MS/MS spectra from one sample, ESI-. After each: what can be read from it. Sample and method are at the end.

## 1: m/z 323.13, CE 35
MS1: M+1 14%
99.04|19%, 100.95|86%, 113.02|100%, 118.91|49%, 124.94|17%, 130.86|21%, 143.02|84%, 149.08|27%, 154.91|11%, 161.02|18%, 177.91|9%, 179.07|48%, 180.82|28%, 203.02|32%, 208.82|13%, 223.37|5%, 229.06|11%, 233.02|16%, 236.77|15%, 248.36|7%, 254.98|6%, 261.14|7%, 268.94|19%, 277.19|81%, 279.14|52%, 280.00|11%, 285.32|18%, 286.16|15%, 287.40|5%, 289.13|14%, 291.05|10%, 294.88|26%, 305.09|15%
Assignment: Tentative composition C13H23O9-. The call may need more than this one scan. RT 31.2 min.

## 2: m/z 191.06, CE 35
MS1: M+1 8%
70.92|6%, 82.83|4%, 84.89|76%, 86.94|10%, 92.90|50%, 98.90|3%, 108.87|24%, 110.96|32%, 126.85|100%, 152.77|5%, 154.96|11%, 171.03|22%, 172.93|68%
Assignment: Tentative composition C7H11O6-. The call may need more than this one scan. RT 12.5 min.

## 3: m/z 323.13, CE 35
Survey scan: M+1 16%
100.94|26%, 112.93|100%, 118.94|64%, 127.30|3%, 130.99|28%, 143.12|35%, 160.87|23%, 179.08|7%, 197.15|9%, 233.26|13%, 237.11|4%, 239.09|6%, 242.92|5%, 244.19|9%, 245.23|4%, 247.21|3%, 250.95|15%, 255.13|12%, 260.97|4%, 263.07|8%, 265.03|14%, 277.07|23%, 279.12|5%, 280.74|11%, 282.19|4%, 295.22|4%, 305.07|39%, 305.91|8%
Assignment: Tentative composition C13H23O9-. The call may need more than this one scan. RT 31.3 min.

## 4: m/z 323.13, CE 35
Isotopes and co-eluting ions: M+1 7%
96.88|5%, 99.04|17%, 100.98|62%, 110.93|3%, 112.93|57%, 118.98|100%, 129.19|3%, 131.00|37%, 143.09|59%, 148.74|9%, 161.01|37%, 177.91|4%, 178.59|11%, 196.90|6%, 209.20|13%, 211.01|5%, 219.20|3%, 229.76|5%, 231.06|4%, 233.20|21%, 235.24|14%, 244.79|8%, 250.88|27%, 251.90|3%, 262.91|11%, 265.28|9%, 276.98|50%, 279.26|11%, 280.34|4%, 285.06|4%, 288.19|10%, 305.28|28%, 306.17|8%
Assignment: Tentative composition C13H23O9-. The call may need more than this one scan. RT 30.7 min.

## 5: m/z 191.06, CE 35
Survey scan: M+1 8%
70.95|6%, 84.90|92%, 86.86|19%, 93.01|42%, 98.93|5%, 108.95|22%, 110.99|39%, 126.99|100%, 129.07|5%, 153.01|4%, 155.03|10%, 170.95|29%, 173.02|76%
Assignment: Tentative composition C7H11O6-. The call may need more than this one scan. RT 12.6 min.

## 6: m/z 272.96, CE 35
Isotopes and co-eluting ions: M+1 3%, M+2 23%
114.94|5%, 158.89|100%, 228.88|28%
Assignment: Likely inorganic or metal-containing ion. This scan alone may not settle the call. RT 10.0 min.

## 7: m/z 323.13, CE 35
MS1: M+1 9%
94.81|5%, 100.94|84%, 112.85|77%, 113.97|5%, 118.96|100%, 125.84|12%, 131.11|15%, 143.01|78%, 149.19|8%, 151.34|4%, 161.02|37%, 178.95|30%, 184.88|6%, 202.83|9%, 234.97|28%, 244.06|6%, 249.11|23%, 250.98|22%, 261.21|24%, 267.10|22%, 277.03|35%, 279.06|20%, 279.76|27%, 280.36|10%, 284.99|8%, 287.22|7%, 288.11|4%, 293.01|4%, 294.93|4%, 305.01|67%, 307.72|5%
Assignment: Tentative composition C13H23O9-. The call may need more than this one scan. RT 30.8 min.

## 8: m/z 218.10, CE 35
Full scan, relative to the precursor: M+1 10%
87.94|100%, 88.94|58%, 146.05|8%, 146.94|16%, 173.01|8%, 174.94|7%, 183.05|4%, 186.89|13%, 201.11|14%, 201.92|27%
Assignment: Tentative composition C9H16NO5-. The call may need more than this one scan. RT 28.0 min.

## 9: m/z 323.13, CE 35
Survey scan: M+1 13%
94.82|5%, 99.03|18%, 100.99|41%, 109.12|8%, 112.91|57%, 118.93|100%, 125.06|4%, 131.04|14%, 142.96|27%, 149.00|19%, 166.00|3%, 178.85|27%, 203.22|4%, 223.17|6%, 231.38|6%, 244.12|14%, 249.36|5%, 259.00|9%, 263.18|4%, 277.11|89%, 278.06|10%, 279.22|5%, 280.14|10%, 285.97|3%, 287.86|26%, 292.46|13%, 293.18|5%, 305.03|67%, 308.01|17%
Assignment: Tentative composition C13H23O9-. The call may need more than this one scan. RT 31.7 min.

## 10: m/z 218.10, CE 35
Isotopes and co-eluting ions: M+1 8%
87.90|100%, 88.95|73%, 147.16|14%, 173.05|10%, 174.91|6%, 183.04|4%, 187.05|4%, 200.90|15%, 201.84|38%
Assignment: Tentative composition C9H16NO5-. The call may need more than this one scan. RT 28.0 min.

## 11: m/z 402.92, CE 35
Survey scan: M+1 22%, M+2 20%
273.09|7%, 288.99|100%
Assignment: Likely inorganic or metal-containing ion. This scan alone may not settle the call. RT 10.2 min.

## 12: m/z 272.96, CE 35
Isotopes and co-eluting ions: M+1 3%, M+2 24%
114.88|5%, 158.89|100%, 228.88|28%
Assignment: Likely inorganic or metal-containing ion. This scan alone may not settle the call. RT 9.6 min.

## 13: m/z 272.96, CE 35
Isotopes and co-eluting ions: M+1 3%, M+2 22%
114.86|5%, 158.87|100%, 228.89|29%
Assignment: Likely inorganic or metal-containing ion. This scan alone may not settle the call. RT 9.6 min.

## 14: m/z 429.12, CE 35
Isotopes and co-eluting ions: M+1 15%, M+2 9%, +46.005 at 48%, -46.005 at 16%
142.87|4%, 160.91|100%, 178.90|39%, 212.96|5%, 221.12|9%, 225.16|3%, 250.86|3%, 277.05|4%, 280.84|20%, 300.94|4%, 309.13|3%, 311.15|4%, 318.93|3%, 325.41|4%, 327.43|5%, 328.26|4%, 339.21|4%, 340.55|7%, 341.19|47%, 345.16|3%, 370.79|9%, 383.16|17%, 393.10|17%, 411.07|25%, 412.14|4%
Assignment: Tentative composition C15H25O14-. The call may need more than this one scan. RT 13.6 min.

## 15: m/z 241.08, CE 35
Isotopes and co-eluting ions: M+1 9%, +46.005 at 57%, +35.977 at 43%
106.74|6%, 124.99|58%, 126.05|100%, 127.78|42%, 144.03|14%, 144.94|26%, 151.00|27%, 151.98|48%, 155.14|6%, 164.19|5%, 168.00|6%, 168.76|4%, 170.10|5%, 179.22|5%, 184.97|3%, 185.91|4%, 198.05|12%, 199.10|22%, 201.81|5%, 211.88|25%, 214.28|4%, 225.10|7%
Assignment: Tentative composition C10H13N2O5-. The call may need more than this one scan. RT 26.3 min.

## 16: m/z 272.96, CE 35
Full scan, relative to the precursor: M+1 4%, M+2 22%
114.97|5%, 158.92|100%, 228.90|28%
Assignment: Likely inorganic or metal-containing ion. This scan alone may not settle the call. RT 10.1 min.

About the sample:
Listed for the study as a whole: food metagenome, blank sample
Instrument: LTQ-FT (Thermo Fisher Scientific)
This injection: food: Bread; organism: food metagenome
Title: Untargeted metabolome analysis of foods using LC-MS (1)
